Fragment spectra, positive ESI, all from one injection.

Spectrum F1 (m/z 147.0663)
LARGE, > 40 %: 101.0600 [C5H9O2+ (loss of CH2O2)], 86.9911, 68.9817, 57.0707 [C4H9+ (loss of C2H2O4)], 55.0536 [C4H7+ (loss of C2H4O4)]
MEDIUM, 10–40 %: 103.0348, 59.0484 [C3H7O+ (loss of C3H4O3)]
SMALL, ≤ 10 %: 55.0825
What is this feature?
Tentatively adipic acid, O=C(O)CCCCC(=O)O (C6H10O4, [M+H]+). Estimated probability 0.52. It comes off at 15.5 min.
Ranked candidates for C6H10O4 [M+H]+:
- 0.52 adipic acid, O=C(O)CCCCC(=O)O
- 0.04 3-Methylglutaric acid, CC(CC(=O)O)CC(=O)O
- 0.03 2-Methylglutaric acid, CC(CCC(=O)O)C(=O)O
- 0.41 none of these

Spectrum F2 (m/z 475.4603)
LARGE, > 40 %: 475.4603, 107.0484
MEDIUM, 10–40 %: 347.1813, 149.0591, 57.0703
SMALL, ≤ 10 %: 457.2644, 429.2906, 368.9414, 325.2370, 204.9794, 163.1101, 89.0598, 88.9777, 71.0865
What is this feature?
Not annotated. It comes off at 15.6 min.

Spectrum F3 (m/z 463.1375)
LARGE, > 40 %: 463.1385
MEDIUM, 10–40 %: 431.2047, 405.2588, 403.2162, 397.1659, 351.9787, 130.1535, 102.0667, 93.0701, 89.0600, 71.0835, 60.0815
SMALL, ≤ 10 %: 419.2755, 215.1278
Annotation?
No confident match or formula. It comes off at 15.6 min.

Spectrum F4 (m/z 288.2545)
LARGE, > 40 %: 106.0867 [C4H12NO2+], 88.0759 [C4H10NO+]
MEDIUM, 10–40 %: 288.2527 [precursor], 227.1996, 70.0658 [C4H8N+], 57.0707 [C4H9+]
SMALL, ≤ 10 %: 242.2502, 227.0230, 217.1915, 183.1781, 99.0796, 97.0986, 95.0845, 90.9754
Annotation?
Tentative composition C16H34NO3+. The call may need more than this one scan. Estimated probability 0.59. It comes off at 15.6 min.
Ranked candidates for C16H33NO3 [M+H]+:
- 0.29 N,N-bis(2-hydroxypropyl)decanamide, CCCCCCCCCC(=O)N(CC(C)O)CC(C)O
- 0.71 none of these

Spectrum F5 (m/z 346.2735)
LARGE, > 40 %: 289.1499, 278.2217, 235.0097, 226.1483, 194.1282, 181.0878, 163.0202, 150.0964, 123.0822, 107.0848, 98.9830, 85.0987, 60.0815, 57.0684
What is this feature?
No confident match or formula. It comes off at 15.6 min.

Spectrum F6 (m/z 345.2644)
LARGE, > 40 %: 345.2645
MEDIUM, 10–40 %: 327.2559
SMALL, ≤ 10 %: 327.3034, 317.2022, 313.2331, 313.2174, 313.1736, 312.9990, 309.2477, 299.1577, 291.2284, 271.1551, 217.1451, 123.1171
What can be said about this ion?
Tentative composition C19H37O5+. This scan alone may not settle the call. It comes off at 15.6 min.

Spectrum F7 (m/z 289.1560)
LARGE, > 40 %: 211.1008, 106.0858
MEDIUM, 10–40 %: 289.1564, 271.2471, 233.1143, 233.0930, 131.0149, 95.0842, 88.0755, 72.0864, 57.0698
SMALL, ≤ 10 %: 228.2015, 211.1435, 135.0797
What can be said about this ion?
Tentative composition C12H27NaO4P+. This scan alone may not settle the call. Much of the strong signal is not assigned to this ion. It comes off at 15.6 min.

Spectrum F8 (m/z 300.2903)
LARGE, > 40 %: 282.2796 [C18H36NO+ (loss of H2O)]
MEDIUM, 10–40 %: 283.2720, 278.1270, 264.2696 [C18H34N+ (loss of 2 H2O)], 252.2668, 245.0795, 104.1064 [C5H14NO+], 71.0840, 56.0493 [C3H6N+]
SMALL, ≤ 10 %: 168.1435, 97.1005 [C7H13+], 95.0843, 83.0819, 69.0685
What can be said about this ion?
Likely formula C18H37NO2 ([M+H]+, ion C18H38NO2+). Estimated probability 0.86. It comes off at 15.7 min.

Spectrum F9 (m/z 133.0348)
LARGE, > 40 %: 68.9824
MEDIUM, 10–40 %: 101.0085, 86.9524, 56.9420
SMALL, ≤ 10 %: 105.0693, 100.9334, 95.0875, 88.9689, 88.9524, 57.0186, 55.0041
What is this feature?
Reads as magnesium adduct ion (MgC3H9O4+). Estimated probability 0.74. It comes off at 15.7 min.

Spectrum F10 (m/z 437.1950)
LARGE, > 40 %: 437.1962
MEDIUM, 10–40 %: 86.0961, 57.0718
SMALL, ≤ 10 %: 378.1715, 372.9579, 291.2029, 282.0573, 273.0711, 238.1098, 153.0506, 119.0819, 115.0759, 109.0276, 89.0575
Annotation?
Unknown. It comes off at 15.7 min.

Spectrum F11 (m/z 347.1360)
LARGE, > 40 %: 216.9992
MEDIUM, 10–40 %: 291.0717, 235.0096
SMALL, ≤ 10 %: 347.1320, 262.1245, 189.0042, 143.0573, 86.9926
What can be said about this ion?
Losses from the precursor: C4H8 to 291.0717. Tentative formulas, best first: C15H23O9+ (score 0.48, explains 74%). It comes off at 15.8 min.

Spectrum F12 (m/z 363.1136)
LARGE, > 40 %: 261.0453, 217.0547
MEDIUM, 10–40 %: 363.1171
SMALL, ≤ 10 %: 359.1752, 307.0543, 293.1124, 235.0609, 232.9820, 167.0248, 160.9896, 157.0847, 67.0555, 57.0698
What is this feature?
Losses from the precursor: C6H10O4 to 217.0547. Tentative formulas, best first: C16H19N4O4S+ (score 0.50, explains 67%). Top candidate: [M+H]+ of C16H18N4O4S. Assuming C16H19N4O4S+: fragments: 261.0453 C11H9N4O2S+, 217.0547 C10H9N4S+, 57.0698 C4H9+. It comes off at 15.8 min.

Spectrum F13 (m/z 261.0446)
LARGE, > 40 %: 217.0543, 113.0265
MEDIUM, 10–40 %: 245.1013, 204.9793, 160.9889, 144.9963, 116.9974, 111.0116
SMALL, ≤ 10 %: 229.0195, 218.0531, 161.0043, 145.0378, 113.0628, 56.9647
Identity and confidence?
Reads as calcium adduct ion (CaC12H13O4+). Estimated probability 0.82. It comes off at 15.8 min.

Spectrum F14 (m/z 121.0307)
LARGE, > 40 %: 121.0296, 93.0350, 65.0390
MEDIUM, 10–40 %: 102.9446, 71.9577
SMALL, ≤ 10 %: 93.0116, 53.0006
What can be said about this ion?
Losses from the precursor: CO to 93.0350. It comes off at 15.8 min.

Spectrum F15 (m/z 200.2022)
LARGE, > 40 %: 200.2019 [precursor]
MEDIUM, 10–40 %: 102.0905 [C5H12NO+ (loss of C7H14)], 88.0765 [C4H10NO+], 71.0859 [C5H11+], 57.0700 [C4H9+]
SMALL, ≤ 10 %: 136.9339, 130.1238 [C7H16NO+ (loss of C5H10)], 84.0859, 83.0845, 79.0559, 74.0613, 71.0484 [C4H7O+], 69.0696 [C5H9+], 55.0531
What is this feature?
Tentatively N-(8-methylnonyl)acetamide, CC(=O)NCCCCCCCC(C)C (C12H25NO, [M+H]+). This scan alone may not settle the call. Estimated probability 0.52. It comes off at 15.9 min.
Ranked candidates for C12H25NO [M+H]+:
- 0.52 N-(8-methylnonyl)acetamide, CC(=O)NCCCCCCCC(C)C
- 0.14 N-decylacetamide, CCCCCCCCCCNC(C)=O
- 0.34 none of these

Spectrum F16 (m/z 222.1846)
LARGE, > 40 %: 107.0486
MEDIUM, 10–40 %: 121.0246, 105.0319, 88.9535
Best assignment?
Tentative composition C12H25NNaO+. Another ion of the same compound would help confirm this. It comes off at 15.9 min.

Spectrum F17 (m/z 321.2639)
LARGE, > 40 %: 89.0603
MEDIUM, 10–40 %: 133.0878, 71.0846
SMALL, ≤ 10 %: 252.9292, 228.9828, 217.1550, 195.1216, 143.1455, 121.1020 [C9H13+], 100.0812, 85.0999, 69.0698 [C5H9+], 63.0423, 57.0688
What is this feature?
Tentative composition C17H37O5+. Another ion of the same compound would help confirm this. Estimated probability 0.67. It comes off at 15.9 min.

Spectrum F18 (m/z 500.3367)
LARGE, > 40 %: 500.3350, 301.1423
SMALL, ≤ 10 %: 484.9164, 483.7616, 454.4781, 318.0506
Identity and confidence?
Tentative formulas, best first: C23H51NO8P+ (score 0.11, explains 53%). It comes off at 15.9 min.

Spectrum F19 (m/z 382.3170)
LARGE, > 40 %: 133.0861 [C6H13O3+], 89.0603 [C4H9O2+]
MEDIUM, 10–40 %: 365.2909 [C19H41O6+ (loss of NH3)], 333.0495, 239.1487 [C10H23O6+], 85.1017 [C6H13+], 71.0852 [C5H11+], 57.0704 [C4H9+]
SMALL, ≤ 10 %: 364.3045 [C19H42NO5+ (loss of H2O)], 334.0488, 327.1444, 287.0075, 177.1124 [C8H17O4+], 73.0658 [C4H9O+]
Identity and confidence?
Tentatively 3,6,9,12,15-Pentaoxatetracosan-1-ol, CCCCCCCCCOCCOCCOCCOCCOCCO or a related isomer (C19H40O6, [M+NH4]+). Likely class: Organooxygen compounds. Estimated probability 0.51. It comes off at 15.9 min.
Ranked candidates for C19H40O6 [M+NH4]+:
- 0.37 3,6,9,12,15-Pentaoxatetracosan-1-ol, CCCCCCCCCOCCOCCOCCOCCOCCO
- 0.07 CCC(C)CCCCCOCCOCCOCCOCCOCCO
- 0.07 CCCCCCC(C)COCCOCCOCCOCCOCCO
- 0.05 CCCC(C)CCCCOCCOCCOCCOCCOCCO
- 0.05 CCCCCC(C)CCOCCOCCOCCOCCOCCO
- 0.39 none of these

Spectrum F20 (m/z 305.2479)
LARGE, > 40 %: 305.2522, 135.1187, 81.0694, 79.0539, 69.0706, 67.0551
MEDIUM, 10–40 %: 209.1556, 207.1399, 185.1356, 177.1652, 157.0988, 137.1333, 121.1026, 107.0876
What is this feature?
Tentative formulas, best first: C20H33O2+ (score 0.44, explains 39%). It comes off at 15.9 min.

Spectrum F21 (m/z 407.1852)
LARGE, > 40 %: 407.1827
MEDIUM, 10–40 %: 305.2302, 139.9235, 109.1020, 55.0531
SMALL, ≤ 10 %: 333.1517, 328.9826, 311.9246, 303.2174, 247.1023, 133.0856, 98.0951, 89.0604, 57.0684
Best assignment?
No confident match or formula. It comes off at 15.9 min.

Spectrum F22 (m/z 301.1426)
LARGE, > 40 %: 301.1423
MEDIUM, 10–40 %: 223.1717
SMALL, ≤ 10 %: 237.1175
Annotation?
Tentative composition C16H22NaO4+. This scan alone may not settle the call. It comes off at 15.9 min.

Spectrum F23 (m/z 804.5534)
LARGE, > 40 %: 804.5490 [precursor], 745.4797 [C41H71NaO8P+ (loss of C3H9N)], 621.4877, 146.9825 [C2H5NaO4P+], 86.0963 [C5H12N+]
MEDIUM, 10–40 %: 746.4792, 599.4996 [C37H68NaO4+], 184.0726, 133.0865, 89.0607
SMALL, ≤ 10 %: 541.2837, 221.1384, 58.0724, 56.0482
What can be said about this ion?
Likely formula C44H80NO8P ([M+Na]+, ion C44H80NNaO8P+). Likely class: Glycerophospholipids. Estimated probability 0.97. It comes off at 16.0 min.

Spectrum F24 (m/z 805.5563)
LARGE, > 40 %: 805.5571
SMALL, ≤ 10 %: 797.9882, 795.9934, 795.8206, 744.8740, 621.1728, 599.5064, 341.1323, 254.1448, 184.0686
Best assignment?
Tentative composition C44H80NNaO8P+. The selected precursor is its M+1 isotope peak. It comes off at 16.0 min.

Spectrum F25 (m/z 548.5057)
LARGE, > 40 %: 149.0607 [C9H9O2+], 107.0494 [C7H7O+]
MEDIUM, 10–40 %: 419.3537 [C27H47O3+], 167.0707 [C9H11O3+], 163.1138
SMALL, ≤ 10 %: 359.3313, 304.8971, 190.1155, 155.0695, 151.0629, 150.0614, 108.0508, 99.1178, 57.0700 [C4H9+]
What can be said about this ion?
Tentatively Irganox 1076, CCCCCCCCCCCCCCCCCCOC(=O)CCc1cc(C(C)(C)C)c(O)c(C(C)(C)C)c1 or a related isomer (C35H62O3, [M+NH4]+). Likely class: Fatty Acyls. Estimated probability 0.64. It comes off at 16.0 min.
Ranked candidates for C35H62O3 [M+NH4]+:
- 0.64 Irganox 1076, CCCCCCCCCCCCCCCCCCOC(=O)CCc1cc(C(C)(C)C)c(O)c(C(C)(C)C)c1
- 0.36 none of these

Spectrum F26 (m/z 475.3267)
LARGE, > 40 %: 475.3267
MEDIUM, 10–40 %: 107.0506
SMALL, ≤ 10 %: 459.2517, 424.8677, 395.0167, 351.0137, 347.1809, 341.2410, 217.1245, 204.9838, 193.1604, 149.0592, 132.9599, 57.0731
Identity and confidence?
The ion is C23H48NaO8+. Another ion of the same compound would help confirm this. It comes off at 16.0 min.

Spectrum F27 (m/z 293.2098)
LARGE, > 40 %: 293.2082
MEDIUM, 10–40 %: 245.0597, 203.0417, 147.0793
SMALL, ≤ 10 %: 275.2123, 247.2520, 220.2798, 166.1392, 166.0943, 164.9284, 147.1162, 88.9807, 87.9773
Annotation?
The ion is C16H30NaO3+. Another ion of the same compound would help confirm this. It comes off at 16.1 min.

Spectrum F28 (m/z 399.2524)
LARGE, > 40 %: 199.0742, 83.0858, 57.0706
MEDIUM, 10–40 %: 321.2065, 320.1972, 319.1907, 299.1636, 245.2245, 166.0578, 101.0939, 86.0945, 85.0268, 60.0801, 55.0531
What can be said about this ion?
Unknown. It comes off at 16.1 min.

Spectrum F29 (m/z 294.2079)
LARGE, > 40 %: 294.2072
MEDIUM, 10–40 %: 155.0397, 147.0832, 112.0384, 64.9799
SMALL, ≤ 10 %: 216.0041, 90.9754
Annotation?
Tentative composition C17H28NO3+. This scan alone may not settle the call. It comes off at 16.1 min.

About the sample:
Sample origin: Mus musculus
MS platform: 6545 Q-TOF LC/MS
This injection: latitude and longitude as deposited: 40.00 N, 83.02 W; treatment: ARDS, sham treatment; material: bronchoalveolar lavage fluid; extract: chloroform-methanol-water (1:3:1); health: ARDS
Dataset: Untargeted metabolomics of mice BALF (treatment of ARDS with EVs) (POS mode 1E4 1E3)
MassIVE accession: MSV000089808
